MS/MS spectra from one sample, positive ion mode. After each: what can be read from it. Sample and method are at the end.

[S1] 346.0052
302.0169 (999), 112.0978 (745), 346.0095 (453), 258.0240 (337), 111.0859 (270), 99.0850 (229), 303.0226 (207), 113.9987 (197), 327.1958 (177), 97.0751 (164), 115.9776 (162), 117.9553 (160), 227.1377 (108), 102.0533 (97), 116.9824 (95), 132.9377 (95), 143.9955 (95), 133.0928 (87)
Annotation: Losses from the precursor: CO2 to 302.0169. By mass alone: 102.0533 C4H8NO2+, 97.0751 C5H9N2+. It comes off at 5.6 min.

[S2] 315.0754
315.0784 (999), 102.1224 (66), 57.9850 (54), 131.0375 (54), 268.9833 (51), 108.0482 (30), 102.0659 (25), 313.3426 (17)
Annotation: Tentative composition C10H16N2NaO8+. This ion alone may not settle the call. It comes off at 5.9 min.

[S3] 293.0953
132.0647 (999, C5H10NO3+), 160.0576 (418), 114.0502 (329), 102.0569 (166), 133.0668 (113), 101.0456 (108), 86.0556 (70), 103.0764 (53), 151.9970 (49), 277.1957 (47), 161.0675 (45), 97.0673 (43), 115.0438 (40), 277.6910 (38), 113.9558 (33), 116.0677 (30), 102.1307 (28), 104.9661 (24)
Annotation: [M+H]+ of C10H16N2O8, probably EDTA, O=C(O)CN(CCN(CC(=O)O)CC(=O)O)CC(=O)O. Likely class: Carboxylic acids and derivatives. This scan alone may not settle the call. (p = 0.81). It comes off at 5.9 min.
Chance of each structure for C10H16N2O8 [M+H]+: EDTA, O=C(O)CN(CCN(CC(=O)O)CC(=O)O)CC(=O)O 0.81 | something else 0.19

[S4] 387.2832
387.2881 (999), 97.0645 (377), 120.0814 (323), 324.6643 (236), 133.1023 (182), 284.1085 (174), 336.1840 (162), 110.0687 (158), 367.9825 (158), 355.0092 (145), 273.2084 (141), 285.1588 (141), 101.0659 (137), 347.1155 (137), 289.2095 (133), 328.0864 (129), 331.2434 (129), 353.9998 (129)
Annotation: By mass alone: 97.0645 C6H9O+. It comes off at 6.3 min.

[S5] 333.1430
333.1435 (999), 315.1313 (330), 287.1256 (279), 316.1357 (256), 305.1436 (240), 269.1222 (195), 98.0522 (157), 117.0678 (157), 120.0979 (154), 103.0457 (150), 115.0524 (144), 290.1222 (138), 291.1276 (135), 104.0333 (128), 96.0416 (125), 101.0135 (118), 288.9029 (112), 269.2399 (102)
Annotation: By mass alone: 104.0333 C3H6NO3+. It comes off at 7.0 min.

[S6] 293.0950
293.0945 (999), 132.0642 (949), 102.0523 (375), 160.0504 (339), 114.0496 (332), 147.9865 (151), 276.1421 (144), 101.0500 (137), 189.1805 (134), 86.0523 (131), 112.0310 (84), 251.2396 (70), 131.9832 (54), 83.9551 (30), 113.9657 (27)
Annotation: Tentatively EDTA, O=C(O)CN(CCN(CC(=O)O)CC(=O)O)CC(=O)O (C10H16N2O8, [M+H]+). It comes off at 7.3 min.

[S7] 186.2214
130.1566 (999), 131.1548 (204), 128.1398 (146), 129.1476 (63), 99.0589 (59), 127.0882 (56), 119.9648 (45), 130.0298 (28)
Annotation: Tentative composition C12H28N+. This scan alone may not settle the call. Some main peaks are unassigned, so the spectrum may be mixed. It comes off at 7.5 min.

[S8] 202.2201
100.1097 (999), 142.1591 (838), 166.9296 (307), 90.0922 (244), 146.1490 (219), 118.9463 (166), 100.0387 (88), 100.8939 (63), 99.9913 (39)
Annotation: No confident match or formula. It comes off at 7.6 min.

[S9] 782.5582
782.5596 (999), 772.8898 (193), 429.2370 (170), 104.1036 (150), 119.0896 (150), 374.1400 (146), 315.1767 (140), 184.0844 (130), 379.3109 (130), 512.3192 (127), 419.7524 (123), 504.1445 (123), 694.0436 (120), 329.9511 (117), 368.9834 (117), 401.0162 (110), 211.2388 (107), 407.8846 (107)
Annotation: Tentative composition C44H81NO8P+. This scan alone may not settle the call. It comes off at 7.7 min.

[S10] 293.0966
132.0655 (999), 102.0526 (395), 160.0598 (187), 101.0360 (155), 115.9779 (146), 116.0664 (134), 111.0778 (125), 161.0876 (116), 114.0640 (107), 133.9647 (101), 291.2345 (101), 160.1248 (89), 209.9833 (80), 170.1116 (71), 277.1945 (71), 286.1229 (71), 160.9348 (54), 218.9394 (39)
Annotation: [M+H]+ of C10H16N2O8: EDTA, O=C(O)CN(CCN(CC(=O)O)CC(=O)O)CC(=O)O, or an isomer much like it. It comes off at 7.8 min.

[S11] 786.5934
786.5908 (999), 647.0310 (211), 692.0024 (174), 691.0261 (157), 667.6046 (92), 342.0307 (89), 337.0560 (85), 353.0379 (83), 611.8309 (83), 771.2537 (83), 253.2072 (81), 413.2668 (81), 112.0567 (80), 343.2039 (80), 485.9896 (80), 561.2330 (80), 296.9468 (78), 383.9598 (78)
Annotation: Tentative composition C44H85NO8P+. This scan alone may not settle the call. It comes off at 7.9 min.

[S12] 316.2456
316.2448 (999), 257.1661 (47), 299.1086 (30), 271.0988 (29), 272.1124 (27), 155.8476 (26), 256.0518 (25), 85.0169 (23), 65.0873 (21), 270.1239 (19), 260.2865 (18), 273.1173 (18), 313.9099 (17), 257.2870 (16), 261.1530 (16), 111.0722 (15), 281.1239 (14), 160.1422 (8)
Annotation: Tentative composition C17H34NO4+. This scan alone may not settle the call. It comes off at 8.0 min.

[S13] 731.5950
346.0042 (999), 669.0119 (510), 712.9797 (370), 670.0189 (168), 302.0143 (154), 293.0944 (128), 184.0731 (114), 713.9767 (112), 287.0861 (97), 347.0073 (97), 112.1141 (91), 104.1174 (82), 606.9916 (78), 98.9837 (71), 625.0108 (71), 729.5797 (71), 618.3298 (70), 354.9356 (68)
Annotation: Tentative composition C41H84N2O6P+. This scan alone may not settle the call. It comes off at 8.1 min.

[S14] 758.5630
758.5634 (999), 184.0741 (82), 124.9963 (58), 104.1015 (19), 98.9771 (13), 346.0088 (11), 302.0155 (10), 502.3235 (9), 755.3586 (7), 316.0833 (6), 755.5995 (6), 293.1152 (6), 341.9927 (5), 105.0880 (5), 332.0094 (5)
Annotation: Likely the lipid PC 34:2 (C42H80NO8P, [M+H]+). It comes off at 8.2 min.

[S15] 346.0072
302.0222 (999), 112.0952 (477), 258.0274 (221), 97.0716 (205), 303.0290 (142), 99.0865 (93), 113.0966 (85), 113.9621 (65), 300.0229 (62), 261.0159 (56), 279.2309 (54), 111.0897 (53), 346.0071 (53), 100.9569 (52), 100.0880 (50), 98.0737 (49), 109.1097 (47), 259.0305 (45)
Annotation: Tentative composition C15H9NO7P+. May be an in-source fragment. Some main peaks are unassigned, so the spectrum may be mixed. It comes off at 8.4 min.

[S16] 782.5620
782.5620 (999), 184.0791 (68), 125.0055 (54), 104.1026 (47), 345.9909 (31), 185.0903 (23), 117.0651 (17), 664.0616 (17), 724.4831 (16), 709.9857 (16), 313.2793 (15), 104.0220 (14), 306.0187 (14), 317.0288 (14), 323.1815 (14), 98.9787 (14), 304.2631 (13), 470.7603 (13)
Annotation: Tentative composition C44H81NO8P+. It comes off at 8.4 min.

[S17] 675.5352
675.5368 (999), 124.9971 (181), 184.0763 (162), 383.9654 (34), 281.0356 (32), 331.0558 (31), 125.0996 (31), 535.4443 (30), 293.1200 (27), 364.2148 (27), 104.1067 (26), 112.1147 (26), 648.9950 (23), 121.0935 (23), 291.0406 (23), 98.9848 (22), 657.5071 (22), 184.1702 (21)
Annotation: C37H76N2O6P+; most likely C37H75N2O6P as [M+H]+. No structure assigned. It comes off at 8.5 min.

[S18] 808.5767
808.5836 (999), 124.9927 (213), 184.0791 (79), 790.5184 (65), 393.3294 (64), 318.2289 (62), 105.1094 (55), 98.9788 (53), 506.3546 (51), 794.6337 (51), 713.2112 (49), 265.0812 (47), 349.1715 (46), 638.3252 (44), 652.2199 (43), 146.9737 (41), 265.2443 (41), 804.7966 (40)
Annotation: Tentative composition C46H83NO8P+. This scan alone may not settle the call. It comes off at 8.6 min.

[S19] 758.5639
758.5642 (999, C42H81NO8P+ precursor), 184.0747 (127, C12H10NO+), 124.9986 (107, C2H6O4P+), 104.1046 (20), 98.9805 (13), 185.0701 (8), 756.5385 (6)
Annotation: C42H81NO8P+; most likely C42H80NO8P as [M+H]+. No structure assigned. Likely class: Glycerophospholipids. (p = 0.97). It comes off at 8.7 min.

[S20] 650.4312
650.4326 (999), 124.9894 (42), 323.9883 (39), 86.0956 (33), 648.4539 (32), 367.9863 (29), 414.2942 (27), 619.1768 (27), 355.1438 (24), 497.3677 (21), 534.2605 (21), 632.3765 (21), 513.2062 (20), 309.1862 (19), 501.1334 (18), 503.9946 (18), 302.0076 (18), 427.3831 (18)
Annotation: Tentative composition C33H65NO9P+. This scan alone may not settle the call. It comes off at 8.8 min.

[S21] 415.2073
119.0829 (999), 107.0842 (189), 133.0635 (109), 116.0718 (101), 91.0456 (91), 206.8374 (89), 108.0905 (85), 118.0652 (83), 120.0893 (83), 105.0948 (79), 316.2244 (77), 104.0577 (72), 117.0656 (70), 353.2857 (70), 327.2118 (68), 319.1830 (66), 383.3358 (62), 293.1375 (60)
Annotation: C24H31O6+; most likely C24H30O6 as [M+H]+. No structure assigned. Some main peaks are unassigned, so the spectrum may be mixed. It comes off at 8.9 min.

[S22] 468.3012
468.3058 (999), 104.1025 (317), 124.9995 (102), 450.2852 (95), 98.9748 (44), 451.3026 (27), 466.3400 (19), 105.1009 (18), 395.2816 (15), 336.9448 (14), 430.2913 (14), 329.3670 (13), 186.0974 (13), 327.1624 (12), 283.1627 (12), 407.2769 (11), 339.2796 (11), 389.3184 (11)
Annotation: Tentative composition C22H47NO7P+. This scan alone may not settle the call. It comes off at 9.0 min.

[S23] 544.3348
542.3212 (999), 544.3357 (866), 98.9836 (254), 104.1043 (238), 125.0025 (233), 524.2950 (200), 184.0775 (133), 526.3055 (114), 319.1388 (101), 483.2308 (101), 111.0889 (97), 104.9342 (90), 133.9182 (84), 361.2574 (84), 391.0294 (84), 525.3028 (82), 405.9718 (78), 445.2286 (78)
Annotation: C28H51NO7P+; most likely C28H50NO7P as [M+H]+. No structure assigned. It comes off at 9.0 min.

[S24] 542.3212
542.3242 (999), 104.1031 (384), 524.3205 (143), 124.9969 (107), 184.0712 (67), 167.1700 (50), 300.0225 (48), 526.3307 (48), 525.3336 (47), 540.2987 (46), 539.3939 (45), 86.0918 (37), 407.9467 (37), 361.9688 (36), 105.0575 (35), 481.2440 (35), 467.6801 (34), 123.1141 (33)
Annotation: Ion formula C28H49NO7P+; adduct and structure open. It comes off at 9.1 min.

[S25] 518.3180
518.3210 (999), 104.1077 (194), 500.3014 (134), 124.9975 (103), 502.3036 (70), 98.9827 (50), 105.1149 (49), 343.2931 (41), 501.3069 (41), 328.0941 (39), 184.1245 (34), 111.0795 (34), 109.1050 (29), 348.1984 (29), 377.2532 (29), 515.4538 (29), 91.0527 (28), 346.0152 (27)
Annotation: Tentative composition C24H50NNaO7P+. It comes off at 9.1 min.

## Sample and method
Species: Homo sapiens
Acquired on: micrOTOF-Q II
Title: Study on the metabolomics and lipidomics approach of cells infected by SARS-CoV-2 virus
